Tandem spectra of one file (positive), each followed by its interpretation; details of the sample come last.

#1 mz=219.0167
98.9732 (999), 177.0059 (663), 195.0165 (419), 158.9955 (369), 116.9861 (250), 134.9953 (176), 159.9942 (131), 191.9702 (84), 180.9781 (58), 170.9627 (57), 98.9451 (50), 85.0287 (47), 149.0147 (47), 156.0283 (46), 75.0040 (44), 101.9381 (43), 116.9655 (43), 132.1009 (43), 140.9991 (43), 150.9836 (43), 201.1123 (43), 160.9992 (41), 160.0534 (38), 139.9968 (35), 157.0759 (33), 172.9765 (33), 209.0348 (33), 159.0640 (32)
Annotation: Likely metal adduct ion. Elutes at 63 s.

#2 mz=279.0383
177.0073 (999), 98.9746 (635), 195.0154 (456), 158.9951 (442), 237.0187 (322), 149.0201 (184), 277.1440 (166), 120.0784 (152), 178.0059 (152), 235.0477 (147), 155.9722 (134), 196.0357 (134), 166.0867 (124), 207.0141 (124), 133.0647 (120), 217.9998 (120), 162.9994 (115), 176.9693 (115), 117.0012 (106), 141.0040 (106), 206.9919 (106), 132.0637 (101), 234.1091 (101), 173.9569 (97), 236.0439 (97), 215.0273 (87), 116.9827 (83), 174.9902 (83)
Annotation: Mass differences fit CO2 to 235.0477, C6H12O6 to 98.9746. Low-mass fragments fit 132.0637 C5H10NO3+. Elutes at 105 s.

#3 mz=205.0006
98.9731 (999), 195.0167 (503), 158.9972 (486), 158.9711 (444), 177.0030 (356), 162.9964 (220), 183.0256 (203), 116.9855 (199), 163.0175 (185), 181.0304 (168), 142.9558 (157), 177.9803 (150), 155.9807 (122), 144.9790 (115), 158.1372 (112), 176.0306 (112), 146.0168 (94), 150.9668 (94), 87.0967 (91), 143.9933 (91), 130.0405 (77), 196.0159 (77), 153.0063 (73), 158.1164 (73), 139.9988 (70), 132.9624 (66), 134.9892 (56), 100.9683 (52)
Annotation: Best ion formula, uncertain: C6H6ClN2O4+. Elutes at 59 s.

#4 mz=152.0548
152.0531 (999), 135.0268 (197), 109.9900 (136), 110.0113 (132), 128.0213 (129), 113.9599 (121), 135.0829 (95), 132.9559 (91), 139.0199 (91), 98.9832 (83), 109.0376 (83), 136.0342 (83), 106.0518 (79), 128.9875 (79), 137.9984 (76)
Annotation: Best ion formula, uncertain: C4H10NO5+. Elutes at 40 s.

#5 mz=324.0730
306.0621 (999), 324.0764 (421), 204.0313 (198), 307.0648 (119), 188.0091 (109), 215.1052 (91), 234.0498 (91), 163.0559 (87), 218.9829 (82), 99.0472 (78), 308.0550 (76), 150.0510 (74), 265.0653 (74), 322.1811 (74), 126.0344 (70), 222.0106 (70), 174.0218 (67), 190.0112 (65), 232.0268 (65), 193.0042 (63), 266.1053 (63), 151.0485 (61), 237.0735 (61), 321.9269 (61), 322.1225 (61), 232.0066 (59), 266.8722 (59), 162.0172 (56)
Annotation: Mass differences fit H2O to 306.0621. Elutes at 101 s.

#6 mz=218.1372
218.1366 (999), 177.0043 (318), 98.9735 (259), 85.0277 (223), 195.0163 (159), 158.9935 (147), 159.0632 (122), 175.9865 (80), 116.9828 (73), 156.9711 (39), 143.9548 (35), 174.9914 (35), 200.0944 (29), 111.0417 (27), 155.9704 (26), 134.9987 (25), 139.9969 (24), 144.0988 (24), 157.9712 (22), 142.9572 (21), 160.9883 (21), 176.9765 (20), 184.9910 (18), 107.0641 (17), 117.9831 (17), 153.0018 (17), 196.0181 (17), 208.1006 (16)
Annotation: Best ion formula, uncertain: C10H20NO4+. This scan alone may not settle the call. Elutes at 50 s.

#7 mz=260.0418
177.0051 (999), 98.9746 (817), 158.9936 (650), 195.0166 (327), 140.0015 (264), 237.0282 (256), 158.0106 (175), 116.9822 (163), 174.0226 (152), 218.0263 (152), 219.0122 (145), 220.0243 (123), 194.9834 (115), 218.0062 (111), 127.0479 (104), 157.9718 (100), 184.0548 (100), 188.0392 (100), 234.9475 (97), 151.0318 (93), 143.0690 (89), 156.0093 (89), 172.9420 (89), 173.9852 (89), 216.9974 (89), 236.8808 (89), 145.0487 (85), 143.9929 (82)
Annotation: Likely calcium adduct ion: CaC8H14NO6+. Elutes at 49 s.

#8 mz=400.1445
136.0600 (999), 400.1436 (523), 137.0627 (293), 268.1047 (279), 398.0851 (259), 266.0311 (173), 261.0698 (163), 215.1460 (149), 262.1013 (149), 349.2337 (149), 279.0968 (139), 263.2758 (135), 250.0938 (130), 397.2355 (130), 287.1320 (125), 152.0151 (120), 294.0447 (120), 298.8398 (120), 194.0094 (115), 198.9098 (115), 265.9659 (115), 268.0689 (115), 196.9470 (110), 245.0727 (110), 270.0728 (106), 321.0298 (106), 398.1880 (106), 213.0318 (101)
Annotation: C15H22N5O8+; most likely C15H21N5O8 as [M+H]+. No structure assigned. This scan alone may not settle the call. Elutes at 111 s.
Possible structures for C15H21N5O8 [M+H]+ (probability): Nc1ncnc2c1ncn2C1OC(CO)C(O)C1OC1OC(CO)C(O)C1O 0.16 | Nc1ncnc2c1ncn2C1OC(COC2OC(CO)C(O)C2O)C(O)C1O 0.14 | Nc1ncnc2c1ncn2C1OC(CO)C(OC2OC(CO)C(O)C2O)C1O 0.06 | Nc1ncnc2c1ncn2C1OC(COC2OCC(O)C(O)C2O)C(O)C1O 0.05 | Nc1ncnc2c1ncn2C1OC(C(O)C2OC(CO)C(O)C2O)C(O)C1O 0.04 | none of these 0.55
Peak assignments: 245.0727: C7H11N5O5+• | 250.0938: C12H14N2O4+• | 261.0698: C9H13N2O7+ | 262.1013: C9H16N3O6+ | 268.0689: C14H10N3O3+ | 268.1047: C12H16N2O5+• | 279.0968: C13H15N2O5+ | 287.1320: C11H19N4O5+ | 294.0447: C12H10N2O7+• | 400.1436: precursor

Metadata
Organism: Mus musculus
MS platform: Bruker impact HD (Q-TOF)
Preparation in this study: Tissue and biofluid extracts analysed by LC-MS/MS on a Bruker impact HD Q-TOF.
Study design: Metabolomics of maternal and fetal tissues and biofluids in a mouse maternal immune stimulation (MIA) model at embryonic day 17.5. Dams were injected with saline or poly(I:C), and many organs were sampled to study the fetomaternal metabolome and the microbiome's role.
Time: embryonic day 17.5
Title: Maternal and fetal metabolites during MIA (mouse) E17.5
Tags: Microbiome, pregnancy, fetomaternal
Accession: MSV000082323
